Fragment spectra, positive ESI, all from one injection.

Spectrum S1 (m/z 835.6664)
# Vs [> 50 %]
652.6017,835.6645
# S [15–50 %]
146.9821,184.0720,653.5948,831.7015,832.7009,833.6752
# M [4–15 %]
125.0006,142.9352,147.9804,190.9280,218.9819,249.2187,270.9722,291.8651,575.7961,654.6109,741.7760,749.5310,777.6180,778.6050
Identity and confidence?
A weak lead: SM 44:4;O3, C49H93N2O7P, [M+H-H2O]+. A better scan would help confirm this. Estimated probability 0.66. Eluted at 12.5 min.
Peaks: 125.0006 C2H6O4P+; 146.9821 C4H4O4P+; 147.9804 C3H3NO4P+; 184.0720 C5H15NO4P+; 652.6017 C44H78NO2+; 778.6050 C46H85NO6P+ (loss of C3H7N); 835.6645 C49H92N2O6P+ (precursor)

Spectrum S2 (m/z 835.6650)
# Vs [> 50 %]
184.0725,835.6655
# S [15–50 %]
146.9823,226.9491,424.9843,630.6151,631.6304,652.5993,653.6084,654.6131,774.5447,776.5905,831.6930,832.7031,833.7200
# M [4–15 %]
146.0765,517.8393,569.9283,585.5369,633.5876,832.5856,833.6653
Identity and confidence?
Ion formula probably C49H92N2O6P+. A better scan would help confirm this. Eluted at 12.7 min.

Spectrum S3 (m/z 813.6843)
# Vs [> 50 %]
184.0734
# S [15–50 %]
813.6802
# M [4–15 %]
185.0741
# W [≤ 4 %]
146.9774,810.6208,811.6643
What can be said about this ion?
C47H94N2O6P+; most likely C47H93N2O6P as [M+H]+. No structure assigned. Likely class: Sphingolipids. Estimated probability 0.92. Eluted at 12.9 min.

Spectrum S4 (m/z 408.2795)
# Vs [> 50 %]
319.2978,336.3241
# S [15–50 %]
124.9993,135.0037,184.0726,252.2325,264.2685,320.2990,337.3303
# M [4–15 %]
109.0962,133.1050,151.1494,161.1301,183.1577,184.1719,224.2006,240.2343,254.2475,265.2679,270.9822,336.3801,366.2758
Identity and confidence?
Fragments with one fitting formula: 151.1494 C11H19+. No formula scored well. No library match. Eluted at 13.0 min.

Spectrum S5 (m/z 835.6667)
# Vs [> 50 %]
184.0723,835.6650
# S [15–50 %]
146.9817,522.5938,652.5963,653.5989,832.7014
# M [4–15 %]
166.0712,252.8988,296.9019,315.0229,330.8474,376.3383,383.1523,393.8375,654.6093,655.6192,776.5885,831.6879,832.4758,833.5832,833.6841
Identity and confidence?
Ion formula probably C47H93N2NaO6P+. Estimated probability 0.57. Eluted at 12.6 min.
Peaks: 522.5938 C36H76N+; 776.5885 C44H84NNaO6P+ (loss of C3H9N); 835.6650 C47H93N2NaO6P+ (precursor)

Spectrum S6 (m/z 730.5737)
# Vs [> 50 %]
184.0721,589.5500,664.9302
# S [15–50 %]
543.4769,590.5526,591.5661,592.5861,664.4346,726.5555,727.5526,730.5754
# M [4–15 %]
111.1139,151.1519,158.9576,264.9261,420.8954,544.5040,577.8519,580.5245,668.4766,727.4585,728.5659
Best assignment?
Ion formula probably C41H81NO7P+. Eluted at 12.9 min.

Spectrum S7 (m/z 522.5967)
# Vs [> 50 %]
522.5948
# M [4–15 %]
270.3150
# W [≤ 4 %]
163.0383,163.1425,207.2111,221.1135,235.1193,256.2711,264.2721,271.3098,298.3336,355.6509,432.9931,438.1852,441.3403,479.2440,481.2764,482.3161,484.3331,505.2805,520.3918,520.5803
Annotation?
Ion formula probably C36H76N+. A better scan would help confirm this. Eluted at 12.4 min.

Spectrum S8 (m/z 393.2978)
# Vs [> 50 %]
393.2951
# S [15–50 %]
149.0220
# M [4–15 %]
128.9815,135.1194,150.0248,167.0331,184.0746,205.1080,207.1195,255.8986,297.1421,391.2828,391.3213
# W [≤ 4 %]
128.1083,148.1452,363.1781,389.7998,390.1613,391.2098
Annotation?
Fragments with one fitting formula: 148.1452 C6H18N3O+, 128.1083 C7H14NO+. No formula scored well. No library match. Eluted at 13.3 min.

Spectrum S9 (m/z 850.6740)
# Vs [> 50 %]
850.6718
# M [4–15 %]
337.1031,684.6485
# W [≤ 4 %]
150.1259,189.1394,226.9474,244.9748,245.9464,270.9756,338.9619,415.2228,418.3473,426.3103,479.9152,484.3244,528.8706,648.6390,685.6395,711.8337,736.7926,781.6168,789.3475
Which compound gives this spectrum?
Ion formula probably C48H93NNaO9+. This ion alone may not settle the call. Eluted at 13.5 min.

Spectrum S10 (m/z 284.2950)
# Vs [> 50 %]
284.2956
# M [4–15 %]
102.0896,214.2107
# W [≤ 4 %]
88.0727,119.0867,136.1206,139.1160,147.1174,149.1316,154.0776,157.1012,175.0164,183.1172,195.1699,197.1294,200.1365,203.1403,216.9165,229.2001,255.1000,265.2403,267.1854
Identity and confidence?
Ion formula probably C18H38NO+. Eluted at 12.5 min.

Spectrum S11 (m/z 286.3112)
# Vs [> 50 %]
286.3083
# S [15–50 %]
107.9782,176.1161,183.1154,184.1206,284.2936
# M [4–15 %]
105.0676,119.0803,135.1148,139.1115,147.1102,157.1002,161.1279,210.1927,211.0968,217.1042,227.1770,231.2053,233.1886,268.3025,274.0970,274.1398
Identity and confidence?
Ion formula probably C18H40NO+. A better scan would help confirm this. Some main peaks are unassigned, so the spectrum may be mixed. Eluted at 12.6 min.

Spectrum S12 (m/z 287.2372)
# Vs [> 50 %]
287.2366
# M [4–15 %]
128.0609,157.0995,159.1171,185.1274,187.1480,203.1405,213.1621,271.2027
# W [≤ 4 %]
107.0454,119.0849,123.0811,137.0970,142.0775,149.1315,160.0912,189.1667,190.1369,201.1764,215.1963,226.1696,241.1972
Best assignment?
Ion formula probably C20H31O+. Estimated probability 0.87. Eluted at 12.4 min.
Structure candidates for C20H30O [M+H]+, most likely first: Dextropimarinal, C=CC1(C)C=C2CCC3C(C)(C=O)CCCC3(C)C2CC1, p=0.06; Abietal, CC(C)C1=CC2=CCC3C(C)(C=O)CCCC3(C)C2CC1, p=0.06; C=C1CCC2C1C1CC(C(C)CC(=O)C=C(C)C)CC21C, p=0.03; other, p=0.85
Peaks: 119.0849 C9H11+; 123.0811 C8H11O+; 137.0970 C9H13O+; 149.1315 C11H17+; 157.0995 C12H13+; 159.1171 C12H15+; 187.1480 C14H19+; 203.1405 C14H19O+ (loss of C6H12); 213.1621 C16H21+ (loss of C4H10O); 241.1972 C18H25+ (loss of C2H6O); 271.2027 C19H27O+ (loss of CH4); 287.2366 C20H31O+ (precursor)

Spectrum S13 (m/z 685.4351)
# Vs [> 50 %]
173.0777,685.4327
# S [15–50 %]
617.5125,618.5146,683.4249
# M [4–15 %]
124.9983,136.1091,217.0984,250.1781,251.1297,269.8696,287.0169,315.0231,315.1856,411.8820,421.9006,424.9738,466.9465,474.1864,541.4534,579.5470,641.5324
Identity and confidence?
Ion formula probably C42H63NaO4P+. This ion alone may not settle the call. Eluted at 13.5 min.

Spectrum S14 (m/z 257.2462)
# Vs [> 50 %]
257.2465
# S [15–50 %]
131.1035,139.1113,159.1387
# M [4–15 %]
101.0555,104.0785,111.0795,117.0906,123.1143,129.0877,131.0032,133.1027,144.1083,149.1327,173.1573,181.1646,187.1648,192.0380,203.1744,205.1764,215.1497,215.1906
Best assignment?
The ion is C16H33O2+. A better scan would help confirm this. Eluted at 12.3 min.

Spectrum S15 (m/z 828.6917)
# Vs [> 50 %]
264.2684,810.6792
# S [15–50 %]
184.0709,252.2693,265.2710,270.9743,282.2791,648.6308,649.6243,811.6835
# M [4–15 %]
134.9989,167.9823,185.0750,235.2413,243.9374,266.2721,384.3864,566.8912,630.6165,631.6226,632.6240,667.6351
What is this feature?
Probably HexCer 42:1;O3, C48H93NO9, as [M+H]+. Estimated probability 0.75. Eluted at 13.5 min.
Peaks: 235.2413 C17H31+; 252.2693 C17H34N+; 264.2684 C18H34N+; 282.2791 C18H36NO+; 384.3864 C24H50NO2+; 630.6165 C42H80NO2+; 648.6308 C42H82NO3+; 649.6243 C46H81O+; 667.6351 C46H83O2+; 810.6792 C48H92NO8+ (loss of H2O)

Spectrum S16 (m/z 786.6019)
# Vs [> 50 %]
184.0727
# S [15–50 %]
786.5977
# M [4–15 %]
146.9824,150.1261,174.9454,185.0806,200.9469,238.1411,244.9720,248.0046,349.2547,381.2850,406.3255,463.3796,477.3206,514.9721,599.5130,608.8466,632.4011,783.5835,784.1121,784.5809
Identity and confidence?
Ion formula probably C44H85NO8P+. Likely class: Glycerophospholipids. Estimated probability 0.75. Eluted at 13.1 min.
Peaks: 146.9824 C4H4O4P+; 150.1261 C10H16N+; 184.0727 C5H15NO4P+; 185.0806 C9H13O4+; 463.3796 C29H51O4+; 599.5130 C36H72O4P+; 786.5977 C44H85NO8P+ (precursor)

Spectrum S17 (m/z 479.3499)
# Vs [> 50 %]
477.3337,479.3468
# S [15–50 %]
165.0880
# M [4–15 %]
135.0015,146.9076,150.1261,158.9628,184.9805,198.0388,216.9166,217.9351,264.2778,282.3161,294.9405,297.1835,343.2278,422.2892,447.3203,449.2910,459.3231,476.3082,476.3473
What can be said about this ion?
Precursor loses CH4O to 447.3203. Candidate ion formulas, none certain: C27H47N2O5+ 0.10. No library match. Eluted at 13.4 min.

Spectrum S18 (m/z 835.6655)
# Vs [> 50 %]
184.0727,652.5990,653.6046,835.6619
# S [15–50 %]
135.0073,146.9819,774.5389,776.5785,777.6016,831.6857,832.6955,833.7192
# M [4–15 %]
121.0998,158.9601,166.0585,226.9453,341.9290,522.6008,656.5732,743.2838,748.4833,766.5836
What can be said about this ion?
Ion formula probably C49H92N2O6P+. A better scan would help confirm this. Eluted at 12.7 min.

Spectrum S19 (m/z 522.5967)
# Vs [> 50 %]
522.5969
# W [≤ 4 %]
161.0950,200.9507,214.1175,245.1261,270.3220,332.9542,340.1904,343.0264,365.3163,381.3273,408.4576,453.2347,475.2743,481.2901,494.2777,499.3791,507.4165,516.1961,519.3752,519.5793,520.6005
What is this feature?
Ion formula probably C36H76N+. A better scan would help confirm this. Eluted at 12.4 min.

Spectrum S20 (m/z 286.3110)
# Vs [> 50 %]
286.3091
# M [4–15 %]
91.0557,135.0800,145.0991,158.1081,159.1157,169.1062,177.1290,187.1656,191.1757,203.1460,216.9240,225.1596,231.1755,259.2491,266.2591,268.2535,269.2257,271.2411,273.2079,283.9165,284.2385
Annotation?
Ion formula probably C18H40NO+. A better scan would help confirm this. Eluted at 12.3 min.

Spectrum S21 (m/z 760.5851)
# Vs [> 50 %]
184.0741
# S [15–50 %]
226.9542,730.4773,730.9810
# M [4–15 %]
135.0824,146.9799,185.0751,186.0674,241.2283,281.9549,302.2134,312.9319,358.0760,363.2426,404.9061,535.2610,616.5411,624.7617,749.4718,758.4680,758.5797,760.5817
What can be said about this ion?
Probably PC 34:1, C42H82NO8P, as [M+H]+. Eluted at 12.8 min.

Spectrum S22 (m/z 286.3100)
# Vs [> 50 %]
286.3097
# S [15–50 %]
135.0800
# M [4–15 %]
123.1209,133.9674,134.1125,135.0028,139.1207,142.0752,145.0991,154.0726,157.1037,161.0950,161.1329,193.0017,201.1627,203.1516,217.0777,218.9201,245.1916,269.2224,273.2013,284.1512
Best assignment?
Ion formula probably C18H40NO+. A better scan would help confirm this. Some main peaks are unassigned, so the spectrum may be mixed. Eluted at 12.3 min.

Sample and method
Species: Veillonella oral taxon 158
Mass spectrometer: maXis
This injection: material: biofilm extract
Title: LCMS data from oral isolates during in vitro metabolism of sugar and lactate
Tags: oral bacteria
